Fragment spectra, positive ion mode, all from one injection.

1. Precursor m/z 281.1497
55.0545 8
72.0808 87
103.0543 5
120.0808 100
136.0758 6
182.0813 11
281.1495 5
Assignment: [M+H]+ of C14H20N2O4; probably Val-Tyr, CC(C)C(N)C(=O)NC(Cc1ccc(O)cc1)C(=O)O or a near isomer. Class: Carboxylic acids and derivatives. Estimated probability 0.84. Eluted at 88 s.
Chance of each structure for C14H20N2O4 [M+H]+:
84% Val-Tyr, CC(C)C(N)C(=O)NC(Cc1ccc(O)cc1)C(=O)O
16% none of these
Annotated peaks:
281.1495: C14H21N2O4+ precursor
182.0813: C9H12NO3+ (loss of C5H9NO)
136.0758: C8H10NO+
120.0808: C8H10N+
103.0543: C8H7+
72.0808: C4H10N+
55.0545: C4H7+

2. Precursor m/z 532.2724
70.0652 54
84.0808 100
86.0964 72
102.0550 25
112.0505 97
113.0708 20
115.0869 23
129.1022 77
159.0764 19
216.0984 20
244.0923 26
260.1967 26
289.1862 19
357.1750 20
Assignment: Likely formula C21H37N7O9 ([M+H]+, ion C21H38N7O9+). Class: Polypeptides. A better scan would help confirm this. Estimated probability 0.92. Eluted at 163 s.
Annotated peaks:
289.1862: C12H25N4O4+
260.1967: C12H26N3O3+
244.0923: C9H14N3O5+
159.0764: C6H11N2O3+
129.1022: C6H13N2O+
115.0869: C5H11N2O+
113.0708: C5H9N2O+
112.0505: C4H6N3O+
102.0550: C4H8NO2+
86.0964: C5H12N+
84.0808: C5H10N+
70.0652: C4H8N+

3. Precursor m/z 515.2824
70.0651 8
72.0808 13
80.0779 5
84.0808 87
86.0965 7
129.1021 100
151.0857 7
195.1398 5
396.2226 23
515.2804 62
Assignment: Ranked ion formulas (unconfirmed): C22H39N6O8+ 0.10. Low-mass fragments fit 129.1021 C6H13N2O+, 86.0965 C5H12N+, 84.0808 C5H10N+, 72.0808 C4H10N+, 70.0651 C4H8N+. Possible markers: 84.0808 (lysine or pipecolate immonium). Eluted at 120 s.

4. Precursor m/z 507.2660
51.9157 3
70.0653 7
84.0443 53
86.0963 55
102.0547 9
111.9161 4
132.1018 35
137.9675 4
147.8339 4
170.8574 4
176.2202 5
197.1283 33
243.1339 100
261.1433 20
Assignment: Ranked ion formulas (unconfirmed): C21H39N4O10+ 0.34. Low-mass fragments fit 132.1018 C6H14NO2+, 102.0547 C4H8NO2+, 86.0963 C5H12N+, 84.0443 C4H6NO+, 70.0653 C4H8N+. Possible markers: 86.0963 (leucine or isoleucine immonium), 84.0443 (glutamate or glutamine fragment). Eluted at 151 s.

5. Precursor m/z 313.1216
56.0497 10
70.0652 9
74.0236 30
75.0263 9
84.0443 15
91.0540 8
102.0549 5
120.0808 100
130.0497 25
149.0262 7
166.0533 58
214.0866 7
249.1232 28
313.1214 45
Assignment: [M+H]+ of C14H20N2O4S; a weak lead is CS(=O)CCC(NC(=O)C(N)Cc1ccccc1)C(=O)O or something close to it. Class: Carboxylic acids and derivatives. Estimated probability 0.52. Eluted at 103 s.
Chance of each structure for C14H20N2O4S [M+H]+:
52% CS(=O)CCC(NC(=O)C(N)Cc1ccccc1)C(=O)O
48% none of these
Annotated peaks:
313.1214: C14H21N2O4S+ precursor
249.1232: C13H17N2O3+ (loss of CH4OS)
214.0866: C13H12NO2+ (loss of CH9NO2S)
166.0533: C5H12NO3S+
149.0262: C5H9O3S+
130.0497: C5H8NO3+
120.0808: C8H10N+
102.0549: C4H8NO2+
91.0540: C7H7+
84.0443: C4H6NO+
74.0236: C2H4NO2+
70.0652: C4H8N+
56.0497: C3H6N+

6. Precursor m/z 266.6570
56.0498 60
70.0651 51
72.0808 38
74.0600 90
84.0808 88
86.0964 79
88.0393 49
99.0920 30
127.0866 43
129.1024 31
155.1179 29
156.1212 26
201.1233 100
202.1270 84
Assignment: Low-mass fragments fit 56.0498 C3H6N+. Eluted at 64 s.

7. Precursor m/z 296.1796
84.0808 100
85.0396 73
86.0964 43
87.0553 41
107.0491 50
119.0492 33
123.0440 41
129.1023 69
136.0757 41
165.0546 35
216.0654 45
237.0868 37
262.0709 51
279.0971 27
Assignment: Low-mass fragments fit 136.0757 C8H10NO+, 129.1023 C6H13N2O+, 107.0491 C7H7O+, 87.0553 C3H7N2O+, 86.0964 C5H12N+, 85.0396 C3H5N2O+, 84.0808 C5H10N+. Possible markers: 136.0757 (tyrosine immonium), 86.0964 (leucine or isoleucine immonium), 84.0808 (lysine or pipecolate immonium). Eluted at 64 s.

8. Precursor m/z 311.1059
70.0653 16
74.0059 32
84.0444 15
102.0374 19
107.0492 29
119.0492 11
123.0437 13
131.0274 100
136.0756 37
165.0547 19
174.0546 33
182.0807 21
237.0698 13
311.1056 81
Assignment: Tentative composition C14H19N2O4S+. Estimated probability 0.54. Eluted at 95 s.
Annotated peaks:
311.1056: C14H19N2O4S+ precursor
237.0698: C11H13N2O2S+ (loss of C3H6O2)
182.0807: C9H12NO3+
174.0546: C10H8NO2+
165.0547: C9H9O3+
136.0756: C8H10NO+
131.0274: C4H7N2OS+
123.0437: C7H7O2+
119.0492: C8H7O+
107.0492: C7H7O+
102.0374: C4H8NS+
84.0444: C4H6NO+
74.0059: C2H4NS+
70.0653: C4H8N+

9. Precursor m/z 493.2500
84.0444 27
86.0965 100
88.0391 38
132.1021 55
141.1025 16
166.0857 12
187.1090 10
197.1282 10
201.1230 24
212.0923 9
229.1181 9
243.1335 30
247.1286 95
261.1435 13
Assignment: Likely formula C10H18N2O5 ([2M+H]+, ion C20H37N4O10+). This ion alone may not settle the call. Estimated probability 0.78. Eluted at 152 s.
Annotated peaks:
261.1435: C11H21N2O5+
247.1286: C10H19N2O5+
243.1335: C11H19N2O4+
229.1181: C10H17N2O4+
212.0923: C10H14NO4+
201.1230: C9H17N2O3+
197.1282: C10H17N2O2+
166.0857: C9H12NO2+
141.1025: C7H13N2O+
132.1021: C6H14NO2+
88.0391: C3H6NO2+
86.0965: C5H12N+
84.0444: C4H6NO+

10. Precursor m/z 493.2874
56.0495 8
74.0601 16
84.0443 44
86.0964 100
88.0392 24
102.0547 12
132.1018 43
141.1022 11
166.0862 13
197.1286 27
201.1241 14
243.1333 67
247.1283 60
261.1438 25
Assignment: Ranked ion formulas (unconfirmed): C21H41N4O9+ 0.20. Low-mass fragments fit 141.1022 C7H13N2O+, 132.1018 C6H14NO2+, 102.0547 C4H8NO2+, 88.0392 C3H6NO2+, 86.0964 C5H12N+, 84.0443 C4H6NO+, 74.0601 C3H8NO+, 56.0495 C3H6N+. Possible markers: 86.0964 (leucine or isoleucine immonium), 84.0443 (glutamate or glutamine fragment). Eluted at 149 s.

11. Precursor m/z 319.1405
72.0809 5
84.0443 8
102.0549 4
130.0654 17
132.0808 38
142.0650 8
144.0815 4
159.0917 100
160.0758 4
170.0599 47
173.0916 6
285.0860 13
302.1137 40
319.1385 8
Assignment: [M+H]+ of C15H18N4O4; probably Trp-Asn, NC(=O)CC(NC(=O)C(N)Cc1c[nH]c2ccccc12)C(=O)O or a near isomer. Class: Carboxylic acids and derivatives. Estimated probability 0.77. Eluted at 105 s.
Chance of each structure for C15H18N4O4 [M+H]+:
77% Trp-Asn, NC(=O)CC(NC(=O)C(N)Cc1c[nH]c2ccccc12)C(=O)O
23% none of these
Annotated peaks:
319.1385: C15H19N4O4+ precursor
302.1137: C15H16N3O4+ (loss of NH3)
173.0916: C7H13N2O3+
170.0599: C11H8NO+
160.0758: C10H10NO+
159.0917: C10H11N2+
144.0815: C10H10N+
142.0650: C10H8N+
132.0808: C9H10N+
130.0654: C9H8N+
102.0549: C4H8NO2+
84.0443: C4H6NO+
72.0809: C4H10N+

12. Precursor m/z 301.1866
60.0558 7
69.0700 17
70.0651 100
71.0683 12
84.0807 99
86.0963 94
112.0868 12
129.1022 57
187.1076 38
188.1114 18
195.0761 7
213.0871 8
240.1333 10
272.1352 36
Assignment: Tentative composition C13H25N4O4+. This ion alone may not settle the call. Estimated probability 0.56. Eluted at 181 s.
Annotated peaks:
240.1333: C11H18N3O3+ (loss of C2H7NO)
213.0871: C9H13N2O4+ (loss of C4H12N2)
187.1076: C8H15N2O3+
129.1022: C6H13N2O+
112.0868: C5H10N3+
86.0963: C5H12N+
84.0807: C5H10N+
70.0651: C4H8N+
69.0700: C5H9+

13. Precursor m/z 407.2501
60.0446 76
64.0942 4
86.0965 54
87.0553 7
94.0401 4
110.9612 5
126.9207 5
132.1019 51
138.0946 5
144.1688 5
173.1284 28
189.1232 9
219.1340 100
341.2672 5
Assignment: Tentative composition C17H35N4O7+. Estimated probability 0.53. Eluted at 123 s.
Annotated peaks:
219.1340: C9H19N2O4+
189.1232: C8H17N2O3+
173.1284: C8H17N2O2+
132.1019: C6H14NO2+
94.0401: C4H4N3+
87.0553: C3H7N2O+
86.0965: C5H12N+
60.0446: C2H6NO+

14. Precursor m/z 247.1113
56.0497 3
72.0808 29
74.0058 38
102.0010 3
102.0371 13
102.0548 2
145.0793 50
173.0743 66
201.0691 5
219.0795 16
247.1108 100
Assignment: Tentative composition C10H19N2O3S+. Class: Carboxylic acids and derivatives. Estimated probability 0.66. Eluted at 82 s.
Annotated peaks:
247.1108: C10H19N2O3S+ precursor
219.0795: C8H15N2O3S+ (loss of C2H4)
201.0691: C8H13N2O2S+ (loss of C2H6O)
173.0743: C7H13N2OS+ (loss of C3H6O2)
145.0793: C6H13N2S+
102.0371: C4H8NS+
102.0010: C3H4NOS+
74.0058: C2H4NS+
72.0808: C4H10N+
56.0497: C3H6N+

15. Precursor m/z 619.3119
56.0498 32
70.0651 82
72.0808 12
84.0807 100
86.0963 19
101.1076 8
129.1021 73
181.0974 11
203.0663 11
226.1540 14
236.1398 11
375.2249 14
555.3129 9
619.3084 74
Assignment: Ranked ion formulas (unconfirmed): C26H47N6O9S+ 0.20. Low-mass fragments fit 129.1021 C6H13N2O+, 101.1076 C5H13N2+, 86.0963 C5H12N+, 84.0807 C5H10N+, 72.0808 C4H10N+, 70.0651 C4H8N+, 56.0498 C3H6N+. Possible markers: 86.0963 (leucine or isoleucine immonium), 84.0807 (lysine or pipecolate immonium), 70.0651 (proline immonium). Eluted at 177 s.

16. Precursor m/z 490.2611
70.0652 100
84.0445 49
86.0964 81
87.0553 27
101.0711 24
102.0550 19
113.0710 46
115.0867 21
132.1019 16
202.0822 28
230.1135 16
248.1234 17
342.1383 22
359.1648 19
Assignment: Low-mass fragments fit 132.1019 C6H14NO2+, 115.0867 C5H11N2O+, 113.0710 C5H9N2O+, 102.0550 C4H8NO2+, 101.0711 C4H9N2O+, 87.0553 C3H7N2O+, 86.0964 C5H12N+, 84.0445 C4H6NO+, 70.0652 C4H8N+. Possible markers: 86.0964 (leucine or isoleucine immonium), 84.0445 (glutamate or glutamine fragment), 70.0652 (proline immonium). Eluted at 171 s.

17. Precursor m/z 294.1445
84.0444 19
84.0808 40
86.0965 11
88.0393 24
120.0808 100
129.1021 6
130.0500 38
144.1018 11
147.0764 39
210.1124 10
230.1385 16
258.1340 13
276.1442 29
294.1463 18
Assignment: [M+H]+ of C14H19N3O4; a weak lead is Phe-Gln, NC(=O)CCC(NC(=O)C(N)Cc1ccccc1)C(=O)O or something close to it. Class: Carboxylic acids and derivatives. Estimated probability 0.61. Eluted at 79 s.
Chance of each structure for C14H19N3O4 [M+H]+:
61% Phe-Gln, NC(=O)CCC(NC(=O)C(N)Cc1ccccc1)C(=O)O
39% none of these
Annotated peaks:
294.1463: C14H20N3O4+ precursor
210.1124: C11H16NO3+ (loss of C3H4N2O)
147.0764: C5H11N2O3+
144.1018: C7H14NO2+
130.0500: C5H8NO3+
129.1021: C6H13N2O+
120.0808: C8H10N+
88.0393: C3H6NO2+
86.0965: C5H12N+
84.0808: C5H10N+
84.0444: C4H6NO+

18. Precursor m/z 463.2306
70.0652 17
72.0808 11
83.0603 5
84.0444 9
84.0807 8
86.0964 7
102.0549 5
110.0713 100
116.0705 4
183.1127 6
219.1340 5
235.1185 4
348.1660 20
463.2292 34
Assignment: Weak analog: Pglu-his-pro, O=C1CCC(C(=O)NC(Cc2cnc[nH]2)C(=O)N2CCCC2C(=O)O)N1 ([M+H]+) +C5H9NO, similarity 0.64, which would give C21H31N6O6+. Ranked ion formulas (unconfirmed): C21H31N6O6+ 0.45. Low-mass fragments fit 110.0713 C5H8N3+, 102.0549 C4H8NO2+, 86.0964 C5H12N+, 84.0807 C5H10N+, 84.0444 C4H6NO+, 83.0603 C4H7N2+, 72.0808 C4H10N+, 70.0652 C4H8N+. Possible markers: 110.0713 (histidine immonium), 70.0652 (proline immonium). Eluted at 197 s.

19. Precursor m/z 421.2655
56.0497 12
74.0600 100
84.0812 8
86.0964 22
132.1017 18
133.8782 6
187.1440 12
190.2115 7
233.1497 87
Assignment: Ranked ion formulas (unconfirmed): C18H37N4O7+ 0.63. If right, neutral C18H36N4O7, [M+H]+. Under C18H37N4O7+: peaks explained: 233.1497 C10H21N2O4+, 187.1440 C9H19N2O2+, 132.1017 C6H14NO2+, 86.0964 C5H12N+, 84.0812 C5H10N+, 74.0600 C3H8NO+, 56.0497 C3H6N+. Eluted at 146 s.

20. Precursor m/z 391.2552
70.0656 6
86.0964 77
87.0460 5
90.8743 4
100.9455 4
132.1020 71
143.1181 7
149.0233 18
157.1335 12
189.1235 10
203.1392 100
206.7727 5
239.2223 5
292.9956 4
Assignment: Ranked ion formulas (unconfirmed): C17H35N4O6+ 0.79. If right, neutral C17H34N4O6, [M+H]+. Under C17H35N4O6+: fragments: 239.2223 C13H27N4+, 203.1392 C9H19N2O3+, 189.1235 C8H17N2O3+, 157.1335 C8H17N2O+, 149.0233 C8H5O3+, 143.1181 C7H15N2O+, 132.1020 C6H14NO2+, 86.0964 C5H12N+, 70.0656 C4H8N+. Eluted at 134 s.

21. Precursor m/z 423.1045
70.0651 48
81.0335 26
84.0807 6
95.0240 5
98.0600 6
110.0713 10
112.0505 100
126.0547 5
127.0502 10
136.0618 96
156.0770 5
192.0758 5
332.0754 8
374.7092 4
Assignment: Low-mass fragments fit 136.0618 C5H6N5+, 127.0502 C5H7N2O2+, 112.0505 C4H6N3O+, 110.0713 C5H8N3+, 98.0600 C5H8NO+, 84.0807 C5H10N+, 81.0335 C5H5O+, 70.0651 C4H8N+. Possible markers: 136.0618 (protonated adenine), 70.0651 (proline immonium). Eluted at 176 s.

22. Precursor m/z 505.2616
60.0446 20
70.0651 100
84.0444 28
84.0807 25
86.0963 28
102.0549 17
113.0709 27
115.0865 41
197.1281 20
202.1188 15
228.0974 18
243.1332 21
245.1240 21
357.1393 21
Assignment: Tentative composition C20H37N6O9+. Estimated probability 0.66. Eluted at 190 s.
Chance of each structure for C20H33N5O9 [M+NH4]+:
27% Ac-SDKP, CC(=O)NC(CO)C(=O)NC(CC(=O)O)C(=O)NC(CCCCN)C(=O)N1CCCC1C(=O)O
73% none of these
Annotated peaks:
357.1393: C14H21N4O7+
245.1240: C9H17N4O4+
243.1332: C11H19N2O4+
228.0974: C9H14N3O4+
202.1188: C8H16N3O3+
197.1281: C10H17N2O2+
115.0865: C5H11N2O+
113.0709: C5H9N2O+
102.0549: C4H8NO2+
86.0963: C5H12N+
84.0807: C5H10N+
84.0444: C4H6NO+
70.0651: C4H8N+
60.0446: C2H6NO+

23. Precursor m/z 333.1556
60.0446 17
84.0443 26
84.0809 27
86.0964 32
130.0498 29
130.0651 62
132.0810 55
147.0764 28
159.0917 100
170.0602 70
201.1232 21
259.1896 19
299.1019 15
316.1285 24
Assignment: [M+H]+ of C16H20N4O4; a weak lead is tryptophylglutamine, NC(=O)CCC(NC(=O)C(N)Cc1c[nH]c2ccccc12)C(=O)O or something close to it. Class: Carboxylic acids and derivatives. Estimated probability 0.52. Eluted at 131 s.
Chance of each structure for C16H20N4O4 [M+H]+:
52% tryptophylglutamine, NC(=O)CCC(NC(=O)C(N)Cc1c[nH]c2ccccc12)C(=O)O
3% Tryptophyl-Gamma-glutamate, NC(CCC(=O)NC(=O)C(N)Cc1c[nH]c2ccccc12)C(=O)O
45% none of these
Annotated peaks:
316.1285: C16H18N3O4+ (loss of NH3)
201.1232: C9H17N2O3+
170.0602: C11H8NO+
159.0917: C10H11N2+
147.0764: C5H11N2O3+
132.0810: C9H10N+
130.0651: C9H8N+
130.0498: C5H8NO3+
86.0964: C5H12N+
84.0809: C5H10N+
84.0443: C4H6NO+
60.0446: C2H6NO+

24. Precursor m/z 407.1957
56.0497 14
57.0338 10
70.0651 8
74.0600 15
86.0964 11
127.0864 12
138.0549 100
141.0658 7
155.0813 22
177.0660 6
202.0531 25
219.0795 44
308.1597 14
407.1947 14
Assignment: Ranked ion formulas (unconfirmed): C16H31N4O6S+ 0.65. If right, neutral C16H30N4O6S, [M+H]+. Under C16H31N4O6S+: assigned ions: 308.1597 C15H22N3O4+, 202.0531 C8H12NO3S+, 177.0660 C9H9N2O2+, 155.0813 C7H11N2O2+, 141.0658 C6H9N2O2+, 138.0549 C7H8NO2+, 127.0864 C6H11N2O+, 86.0964 C5H12N+, 74.0600 C3H8NO+, 70.0651 C4H8N+, 57.0338 C3H5O+, 56.0497 C3H6N+. Eluted at 193 s.

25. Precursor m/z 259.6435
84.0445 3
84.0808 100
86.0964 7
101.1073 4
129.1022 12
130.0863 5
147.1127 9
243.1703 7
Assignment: No annotation. Eluted at 64 s.

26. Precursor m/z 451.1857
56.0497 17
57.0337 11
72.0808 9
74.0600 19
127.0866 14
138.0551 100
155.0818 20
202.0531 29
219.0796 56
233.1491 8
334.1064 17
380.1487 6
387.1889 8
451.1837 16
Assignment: Low-mass fragments fit 155.0818 C7H11N2O2+, 138.0551 C7H8NO2+, 127.0866 C6H11N2O+, 74.0600 C3H8NO+, 72.0808 C4H10N+, 57.0337 C3H5O+, 56.0497 C3H6N+. Eluted at 116 s.

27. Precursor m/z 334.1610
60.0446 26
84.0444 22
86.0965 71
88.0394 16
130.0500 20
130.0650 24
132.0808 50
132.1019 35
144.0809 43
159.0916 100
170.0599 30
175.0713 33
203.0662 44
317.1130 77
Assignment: [M+H]+ of C13H23N3O7; a weak lead is Ser-Asp-Ile, CCC(C)C(NC(=O)C(CC(=O)O)NC(=O)C(N)CO)C(=O)O or something close to it. Class: Polypeptides. Estimated probability 0.50. Eluted at 163 s.
Chance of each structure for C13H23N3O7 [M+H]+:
27% Ser-Asp-Ile, CCC(C)C(NC(=O)C(CC(=O)O)NC(=O)C(N)CO)C(=O)O
7% Ser-Asp-Leu, CC(C)CC(NC(=O)C(CC(=O)O)NC(=O)C(N)CO)C(=O)O
66% none of these
Annotated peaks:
203.0662: C7H11N2O5+
175.0713: C6H11N2O4+
170.0599: C11H8NO+
159.0916: C10H11N2+
144.0809: C10H10N+
132.1019: C6H14NO2+
132.0808: C9H10N+
130.0650: C9H8N+
130.0500: C5H8NO3+
88.0394: C3H6NO2+
86.0965: C5H12N+
84.0444: C4H6NO+
60.0446: C2H6NO+

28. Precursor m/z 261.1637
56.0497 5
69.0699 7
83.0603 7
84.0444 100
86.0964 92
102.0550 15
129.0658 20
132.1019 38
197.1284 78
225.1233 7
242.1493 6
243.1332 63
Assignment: Likely formula C11H21N3O4 ([M+H]+, ion C11H22N3O4+). Class: Carboxylic acids and derivatives. What was isolated is the M+1 isotope of that ion. Estimated probability 0.84. Eluted at 129 s.

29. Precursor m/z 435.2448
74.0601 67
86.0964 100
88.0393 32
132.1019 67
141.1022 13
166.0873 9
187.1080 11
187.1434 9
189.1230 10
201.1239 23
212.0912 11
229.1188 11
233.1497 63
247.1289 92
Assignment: Ranked ion formulas (unconfirmed): C18H35N4O8+ 0.26. Low-mass fragments fit 141.1022 C7H13N2O+, 132.1019 C6H14NO2+, 88.0393 C3H6NO2+, 86.0964 C5H12N+, 74.0601 C3H8NO+. Possible markers: 86.0964 (leucine or isoleucine immonium). Eluted at 144 s.

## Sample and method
Organism: Homo sapiens
Mass spectrometer: Q Exactive
Sample: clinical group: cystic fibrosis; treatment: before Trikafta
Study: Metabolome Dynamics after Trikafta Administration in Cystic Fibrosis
Keywords: Cystic fibrosis, TRIKAFTA
Repository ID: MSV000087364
